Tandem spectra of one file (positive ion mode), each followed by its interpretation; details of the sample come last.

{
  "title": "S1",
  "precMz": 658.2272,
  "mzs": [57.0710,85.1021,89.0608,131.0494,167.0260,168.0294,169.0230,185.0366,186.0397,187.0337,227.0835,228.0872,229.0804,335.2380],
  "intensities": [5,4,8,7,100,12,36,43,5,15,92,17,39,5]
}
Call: Small ions: 89.0608 C4H9O2+, 57.0710 C4H9+. Elutes at 15.1 min.

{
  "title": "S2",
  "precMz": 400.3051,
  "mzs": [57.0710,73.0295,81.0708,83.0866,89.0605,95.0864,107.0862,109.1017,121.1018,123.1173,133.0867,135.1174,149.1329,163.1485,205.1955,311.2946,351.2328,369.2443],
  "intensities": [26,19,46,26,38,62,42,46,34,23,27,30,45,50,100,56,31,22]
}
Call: Best ion formula, uncertain: C22H42NO5+. Elutes at 15.1 min.
Annotated peaks: 311.2946 = C20H39O2+ loss of C2H3NO3 | 205.1955 = C15H25+ loss of C7H17NO5 | 163.1485 = C12H19+ | 149.1329 = C11H17+ | 135.1174 = C10H15+ | 123.1173 = C9H15+ | 121.1018 = C9H13+ | 109.1017 = C8H13+ | 107.0862 = C8H11+ | 95.0864 = C7H11+ | 83.0866 = C6H11+ | 81.0708 = C6H9+ | 73.0295 = C3H5O2+ | 57.0710 = C4H9+

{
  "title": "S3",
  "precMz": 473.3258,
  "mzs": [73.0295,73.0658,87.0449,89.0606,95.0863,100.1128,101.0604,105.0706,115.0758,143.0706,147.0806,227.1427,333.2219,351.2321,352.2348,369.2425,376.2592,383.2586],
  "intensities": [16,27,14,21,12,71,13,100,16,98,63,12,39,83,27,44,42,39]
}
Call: Small ions: 105.0706 C8H9+, 101.0604 C5H9O2+, 100.1128 C6H14N+, 95.0863 C7H11+, 89.0606 C4H9O2+, 87.0449 C4H7O2+, 73.0658 C4H9O+, 73.0295 C3H5O2+. Elutes at 15.1 min.

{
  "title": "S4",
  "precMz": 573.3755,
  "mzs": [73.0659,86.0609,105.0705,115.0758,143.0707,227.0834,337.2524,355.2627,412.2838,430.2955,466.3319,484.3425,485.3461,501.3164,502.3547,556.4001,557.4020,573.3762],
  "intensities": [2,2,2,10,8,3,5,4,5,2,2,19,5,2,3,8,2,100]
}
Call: C32H54NaO7+; most likely C32H54O7 as [M+Na]+. No structure assigned. Another ion of the same compound would help confirm this. Elutes at 15.1 min.
Annotated peaks: 573.3762 = C32H54NaO7+ precursor | 484.3425 = C27H48O7+• | 337.2524 = C22H34NaO+ | 115.0758 = C6H11O2+ | 105.0705 = C8H9+ | 73.0659 = C4H9O+

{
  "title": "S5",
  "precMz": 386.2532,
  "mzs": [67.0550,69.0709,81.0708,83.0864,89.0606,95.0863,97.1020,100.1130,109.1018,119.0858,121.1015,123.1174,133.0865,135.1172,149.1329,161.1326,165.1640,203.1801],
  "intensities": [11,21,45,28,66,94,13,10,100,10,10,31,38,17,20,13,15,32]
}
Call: C20H36NO6+; most likely C20H32O6 as [M+NH4]+. No structure assigned. Elutes at 15.1 min.
Annotated peaks: 203.1801 = C15H23+ loss of C5H13NO6 | 165.1640 = C12H21+ | 161.1326 = C12H17+ | 149.1329 = C11H17+ | 135.1172 = C10H15+ | 133.0865 = C6H13O3+ | 123.1174 = C9H15+ | 121.1015 = C9H13+ | 119.0858 = C9H11+ | 109.1018 = C8H13+ | 97.1020 = C7H13+ | 95.0863 = C7H11+ | 89.0606 = C4H9O2+ | 83.0864 = C6H11+ | 81.0708 = C6H9+ | 69.0709 = C5H9+ | 67.0550 = C5H7+

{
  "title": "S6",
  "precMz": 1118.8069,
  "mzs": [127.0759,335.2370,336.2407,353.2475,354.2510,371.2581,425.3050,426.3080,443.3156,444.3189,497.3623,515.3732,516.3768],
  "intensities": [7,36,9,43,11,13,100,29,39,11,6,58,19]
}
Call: C64H112NO14+; most likely C32H54O7 as [2M+NH4]+. No structure assigned. Another ion of the same compound would help confirm this. Elutes at 15.1 min.
Annotated peaks: 515.3732 = C32H51O5+ | 497.3623 = C32H49O4+ | 443.3156 = C28H43O4+ | 425.3050 = C28H41O3+ | 371.2581 = C24H35O3+ | 353.2475 = C24H33O2+ | 335.2370 = C24H31O+ | 127.0759 = C7H11O2+

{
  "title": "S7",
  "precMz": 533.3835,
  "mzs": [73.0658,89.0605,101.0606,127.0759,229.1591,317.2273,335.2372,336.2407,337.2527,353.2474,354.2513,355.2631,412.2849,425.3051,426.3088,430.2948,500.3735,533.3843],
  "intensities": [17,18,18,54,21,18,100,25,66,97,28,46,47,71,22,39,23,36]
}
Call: Composition C32H53O6+; not identified further. Some main peaks are unassigned, so the spectrum may be mixed. Elutes at 15.1 min.

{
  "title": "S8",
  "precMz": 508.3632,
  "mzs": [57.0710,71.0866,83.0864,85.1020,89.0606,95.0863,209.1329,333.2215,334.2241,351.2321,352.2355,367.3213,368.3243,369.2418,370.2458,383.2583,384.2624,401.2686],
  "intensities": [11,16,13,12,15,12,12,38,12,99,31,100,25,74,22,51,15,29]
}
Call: Best ion formula, uncertain: C29H50NO6+. A better scan would help confirm this. Some main peaks are unassigned, so the spectrum may be mixed. Elutes at 15.1 min.

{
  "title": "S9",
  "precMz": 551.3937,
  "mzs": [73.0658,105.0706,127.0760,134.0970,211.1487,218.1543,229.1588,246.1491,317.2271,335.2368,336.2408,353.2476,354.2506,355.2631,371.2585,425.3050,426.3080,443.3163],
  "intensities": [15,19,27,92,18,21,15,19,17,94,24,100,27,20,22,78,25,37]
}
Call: Best ion formula, uncertain: C32H55O7+. Another ion of the same compound would help confirm this. Some main peaks are unassigned, so the spectrum may be mixed. Elutes at 15.1 min.

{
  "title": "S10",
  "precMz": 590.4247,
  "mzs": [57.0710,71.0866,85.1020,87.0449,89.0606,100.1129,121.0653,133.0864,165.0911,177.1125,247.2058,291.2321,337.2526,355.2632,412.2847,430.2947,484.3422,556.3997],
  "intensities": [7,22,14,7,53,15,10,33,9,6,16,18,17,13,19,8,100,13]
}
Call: Tentatively CCCCCCCCCc1ccc(OCCOCCOCCOCCOCCOCCOCCOCCO)cc1 or a related isomer (C31H56O9, [M+NH4]+). Elutes at 15.1 min.
Possible structures for C31H56O9 [M+NH4]+ (probability): CCCCCCCCCc1ccc(OCCOCCOCCOCCOCCOCCOCCOCCO)cc1: 16% | none of these: 84%
Annotated peaks: 556.3997 = C31H56O8+• | 484.3422 = C27H48O7+• | 412.2847 = C23H40O6+• | 291.2321 = C19H31O2+ | 247.2058 = C17H27O+ | 165.0911 = C10H13O2+ | 121.0653 = C8H9O+ | 87.0449 = C4H7O2+ | 85.1020 = C6H13+ | 71.0866 = C5H11+ | 57.0710 = C4H9+

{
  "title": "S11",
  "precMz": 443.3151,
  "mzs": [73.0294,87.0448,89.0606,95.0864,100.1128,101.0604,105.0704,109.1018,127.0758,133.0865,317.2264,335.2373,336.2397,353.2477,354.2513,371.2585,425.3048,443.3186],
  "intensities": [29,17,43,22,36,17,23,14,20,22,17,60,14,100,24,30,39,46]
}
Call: Best ion formula, uncertain: C28H43O4+. Class: Steroids and steroid derivatives. Elutes at 15.1 min.
Annotated peaks: 443.3186 = C28H43O4+ precursor | 425.3048 = C28H41O3+ loss of H2O | 371.2585 = C24H35O3+ loss of C4H8O | 353.2477 = C24H33O2+ loss of C4H10O2 | 127.0758 = C7H11O2+ | 109.1018 = C8H13+ | 105.0704 = C8H9+ | 101.0604 = C5H9O2+ | 95.0864 = C7H11+ | 87.0448 = C4H7O2+ | 73.0294 = C3H5O2+

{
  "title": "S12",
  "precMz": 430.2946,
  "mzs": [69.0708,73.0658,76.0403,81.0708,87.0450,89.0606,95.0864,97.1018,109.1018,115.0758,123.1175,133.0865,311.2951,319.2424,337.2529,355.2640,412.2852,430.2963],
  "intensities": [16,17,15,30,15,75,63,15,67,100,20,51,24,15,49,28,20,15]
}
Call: Best ion formula, uncertain: C26H40NO4+. Elutes at 15.1 min.
Annotated peaks: 430.2963 = C26H40NO4+ precursor | 412.2852 = C26H38NO3+ loss of H2O | 355.2640 = C24H35O2+ loss of C2H5NO2 | 337.2529 = C24H33O+ loss of C2H7NO3 | 319.2424 = C24H31+ loss of C2H9NO4 | 123.1175 = C9H15+ | 115.0758 = C6H11O2+ | 109.1018 = C8H13+ | 97.1018 = C7H13+ | 95.0864 = C7H11+ | 87.0450 = C4H7O2+ | 81.0708 = C6H9+ | 76.0403 = C2H6NO2+ | 73.0658 = C4H9O+ | 69.0708 = C5H9+

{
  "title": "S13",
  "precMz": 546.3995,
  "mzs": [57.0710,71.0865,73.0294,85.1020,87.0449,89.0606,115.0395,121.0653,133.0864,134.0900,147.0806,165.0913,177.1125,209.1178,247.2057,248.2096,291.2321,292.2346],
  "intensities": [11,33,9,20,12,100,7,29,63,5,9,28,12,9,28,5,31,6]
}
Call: Tentatively CCCCCCCCCc1ccc(OCCOCCOCCOCCOCCOCCOCCO)cc1 or a related isomer (C29H52O8, [M+NH4]+). Elutes at 15.1 min.
Possible structures for C29H52O8 [M+NH4]+ (probability): CCCCCCCCCc1ccc(OCCOCCOCCOCCOCCOCCOCCO)cc1: 22% | CCCCCCC(C)(C)c1ccc(OCCOCCOCCOCCOCCOCCOCCO)cc1: 18% | none of these: 60%
Annotated peaks: 291.2321 = C19H31O2+ | 247.2057 = C17H27O+ | 209.1178 = C12H17O3+ | 165.0913 = C10H13O2+ | 147.0806 = C10H11O+ | 121.0653 = C8H9O+ | 115.0395 = C5H7O3+ | 87.0449 = C4H7O2+ | 85.1020 = C6H13+ | 73.0294 = C3H5O2+ | 71.0865 = C5H11+ | 57.0710 = C4H9+

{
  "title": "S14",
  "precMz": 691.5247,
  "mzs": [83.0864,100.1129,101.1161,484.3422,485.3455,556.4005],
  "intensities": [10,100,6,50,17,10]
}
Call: Small ions: 100.1129 C6H14N+, 83.0864 C6H11+. Elutes at 15.1 min.

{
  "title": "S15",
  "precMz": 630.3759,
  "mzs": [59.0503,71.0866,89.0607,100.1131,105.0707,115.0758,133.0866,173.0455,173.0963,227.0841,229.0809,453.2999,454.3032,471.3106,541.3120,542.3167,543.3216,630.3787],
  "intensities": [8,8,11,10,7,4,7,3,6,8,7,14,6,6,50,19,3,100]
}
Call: C34H57KNO7+; most likely C34H57NO7 as [M+K]+. No structure assigned. Another ion of the same compound would help confirm this. Elutes at 15.2 min.
Annotated peaks: 630.3787 = C34H57KNO7+ precursor | 541.3120 = C34H46KO3+ loss of H11NO4 | 453.2999 = C24H46KO5+ loss of C10H11NO2 | 227.0841 = C13H16KO+ | 173.0963 = C12H13O+ | 173.0455 = C7H9O5+ | 115.0758 = C6H11O2+ | 105.0707 = C8H9+ | 100.1131 = C6H14N+ | 71.0866 = C5H11+ | 59.0503 = C3H7O+

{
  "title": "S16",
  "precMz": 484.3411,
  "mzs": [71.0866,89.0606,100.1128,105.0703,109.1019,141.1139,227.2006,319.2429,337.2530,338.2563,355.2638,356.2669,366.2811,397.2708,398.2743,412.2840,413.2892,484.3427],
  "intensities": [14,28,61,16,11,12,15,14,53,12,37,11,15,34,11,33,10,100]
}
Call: Best ion formula, uncertain: C30H46NO4+. Another ion of the same compound would help confirm this. Elutes at 15.2 min.
Annotated peaks: 484.3427 = C30H46NO4+ precursor | 412.2840 = C26H38NO3+ loss of C4H8O | 366.2811 = C25H36NO+ loss of C5H10O3 | 355.2638 = C24H35O2+ loss of C6H11NO2 | 337.2530 = C24H33O+ loss of C6H13NO3 | 319.2429 = C24H31+ loss of C6H15NO4 | 227.2006 = C14H27O2+ | 109.1019 = C8H13+ | 105.0703 = C8H9+ | 100.1128 = C6H14N+ | 71.0866 = C5H11+

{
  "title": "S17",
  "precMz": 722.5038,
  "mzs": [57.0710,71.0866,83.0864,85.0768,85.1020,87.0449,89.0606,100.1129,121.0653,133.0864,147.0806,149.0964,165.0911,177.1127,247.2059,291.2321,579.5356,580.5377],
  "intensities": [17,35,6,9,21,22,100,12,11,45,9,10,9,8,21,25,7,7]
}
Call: Tentatively CCCCCCCCCc1ccc(OCCOCCOCCOCCOCCOCCOCCOCCOCCOCCOCCO)cc1 or a related isomer (C37H68O12, [M+NH4]+). Elutes at 15.2 min.
Possible structures for C37H68O12 [M+NH4]+ (probability): CCCCCCCCCc1ccc(OCCOCCOCCOCCOCCOCCOCCOCCOCCOCCOCCO)cc1: 37% | CCCCCCC(C)(C)c1ccc(OCCOCCOCCOCCOCCOCCOCCOCCOCCOCCOCCO)cc1: 11% | CCC(C)CCC(CC)c1ccc(OCCOCCOCCOCCOCCOCCOCCOCCOCCOCCOCCO)cc1: 6% | none of these: 46%
Annotated peaks: 291.2321 = C19H31O2+ | 247.2059 = C17H27O+ | 177.1127 = C8H17O4+ | 165.0911 = C10H13O2+ | 149.0964 = C10H13O+ | 147.0806 = C10H11O+ | 133.0864 = C6H13O3+ | 121.0653 = C8H9O+ | 89.0606 = C4H9O2+ | 87.0449 = C4H7O2+ | 85.1020 = C6H13+ | 83.0864 = C6H11+ | 71.0866 = C5H11+ | 57.0710 = C4H9+

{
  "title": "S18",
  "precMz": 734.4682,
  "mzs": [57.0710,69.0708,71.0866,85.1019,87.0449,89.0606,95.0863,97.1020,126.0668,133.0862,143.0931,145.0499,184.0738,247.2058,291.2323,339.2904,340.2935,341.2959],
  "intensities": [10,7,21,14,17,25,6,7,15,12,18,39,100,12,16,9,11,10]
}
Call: Small ions: 97.1020 C7H13+, 95.0863 C7H11+, 89.0606 C4H9O2+, 87.0449 C4H7O2+, 85.1019 C6H13+, 71.0866 C5H11+, 69.0708 C5H9+, 57.0710 C4H9+. Elutes at 15.2 min.

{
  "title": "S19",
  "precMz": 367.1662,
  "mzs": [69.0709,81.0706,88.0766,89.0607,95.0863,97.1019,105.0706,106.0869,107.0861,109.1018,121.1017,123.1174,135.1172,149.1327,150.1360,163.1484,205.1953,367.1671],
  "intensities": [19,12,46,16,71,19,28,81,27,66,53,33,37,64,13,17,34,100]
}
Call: Small ions: 163.1484 C12H19+, 149.1327 C11H17+, 135.1172 C10H15+, 123.1174 C9H15+, 121.1017 C9H13+, 109.1018 C8H13+, 107.0861 C8H11+, 106.0869 C4H12NO2+, 105.0706 C8H9+, 97.1019 C7H13+, 95.0863 C7H11+, 89.0607 C4H9O2+, 88.0766 C4H10NO+, 81.0706 C6H9+, 69.0709 C5H9+. Candidate ion formulas, none certain: C21H23N2O4+ (88% of fragment height). Elutes at 15.2 min.

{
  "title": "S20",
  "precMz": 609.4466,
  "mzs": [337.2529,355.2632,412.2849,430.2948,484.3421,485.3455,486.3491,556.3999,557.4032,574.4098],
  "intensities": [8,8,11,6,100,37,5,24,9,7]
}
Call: C34H61N2O7+; most likely C34H57NO7 as [M+NH4]+. No structure assigned. Elutes at 15.2 min.
Annotated peaks: 574.4098 = C34H56NO6+ loss of H2O + NH3 | 556.3999 = C34H54NO5+ loss of 2 H2O + NH3 | 484.3421 = C27H48O7+• | 412.2849 = C23H40O6+•

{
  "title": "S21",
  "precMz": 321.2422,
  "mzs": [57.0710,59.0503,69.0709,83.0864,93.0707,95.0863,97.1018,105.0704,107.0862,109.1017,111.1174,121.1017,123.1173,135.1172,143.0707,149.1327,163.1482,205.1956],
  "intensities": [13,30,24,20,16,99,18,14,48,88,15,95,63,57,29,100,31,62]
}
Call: C20H33O3+; most likely C20H32O3 as [M+H]+. No structure assigned. Elutes at 15.2 min.
Annotated peaks: 205.1956 = C15H25+ loss of C5H8O3 | 163.1482 = C12H19+ loss of C8H14O3 | 149.1327 = C11H17+ loss of C9H16O3 | 135.1172 = C10H15+ loss of C10H18O3 | 123.1173 = C9H15+ loss of C11H18O3 | 121.1017 = C9H13+ | 111.1174 = C8H15+ | 109.1017 = C8H13+ | 107.0862 = C8H11+ | 105.0704 = C8H9+ | 97.1018 = C7H13+ | 95.0863 = C7H11+ | 93.0707 = C7H9+ | 83.0864 = C6H11+ | 69.0709 = C5H9+ | 59.0503 = C3H7O+ | 57.0710 = C4H9+

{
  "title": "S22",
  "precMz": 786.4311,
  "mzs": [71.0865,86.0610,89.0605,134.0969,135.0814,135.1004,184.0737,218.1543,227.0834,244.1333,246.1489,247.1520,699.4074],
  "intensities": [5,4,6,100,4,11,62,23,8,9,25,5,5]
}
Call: Small ions: 134.0969 C9H12N+, 89.0605 C4H9O2+. Elutes at 15.2 min.

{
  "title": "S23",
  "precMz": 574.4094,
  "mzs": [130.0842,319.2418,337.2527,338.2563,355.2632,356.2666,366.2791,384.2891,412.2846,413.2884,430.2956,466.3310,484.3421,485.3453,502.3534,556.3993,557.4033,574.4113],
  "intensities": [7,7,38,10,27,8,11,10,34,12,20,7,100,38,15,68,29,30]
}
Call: Best ion formula, uncertain: C34H56NO6+. Elutes at 15.2 min.
Annotated peaks: 574.4113 = C34H56NO6+ precursor | 556.3993 = C34H54NO5+ loss of H2O | 502.3534 = C30H48NO5+ loss of C4H8O | 484.3421 = C30H46NO4+ loss of C4H10O2 | 430.2956 = C26H40NO4+ loss of C8H16O2 | 412.2846 = C26H38NO3+ loss of C8H18O3 | 366.2791 = C25H36NO+ | 355.2632 = C24H35O2+ | 337.2527 = C24H33O+

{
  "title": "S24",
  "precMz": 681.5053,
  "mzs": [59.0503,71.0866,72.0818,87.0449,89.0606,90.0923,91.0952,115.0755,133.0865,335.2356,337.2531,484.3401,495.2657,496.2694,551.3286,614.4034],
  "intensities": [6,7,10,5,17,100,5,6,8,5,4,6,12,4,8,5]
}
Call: Small ions: 90.0923 C4H12NO+, 89.0606 C4H9O2+, 72.0818 C4H10N+, 71.0866 C5H11+, 59.0503 C3H7O+. Elutes at 15.2 min.

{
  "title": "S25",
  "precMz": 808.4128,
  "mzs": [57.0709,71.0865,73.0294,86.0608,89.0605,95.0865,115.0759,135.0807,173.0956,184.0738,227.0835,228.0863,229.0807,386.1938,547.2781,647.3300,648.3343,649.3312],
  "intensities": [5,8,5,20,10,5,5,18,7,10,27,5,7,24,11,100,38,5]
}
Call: Small ions: 89.0605 C4H9O2+, 86.0608 C4H8NO+, 71.0865 C5H11+. Elutes at 15.2 min.

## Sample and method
Organism: Fusarium fujikuroi
Acquired on: Q Exactive
This injection: material: culture extract; treatment: conditioned medium of R. solanacearum ΔrmyA mutant (no ralsolamycin); medium: high-nitrogen ICI medium (60 mM NH4NO3)
Dataset: Fusarium
MassIVE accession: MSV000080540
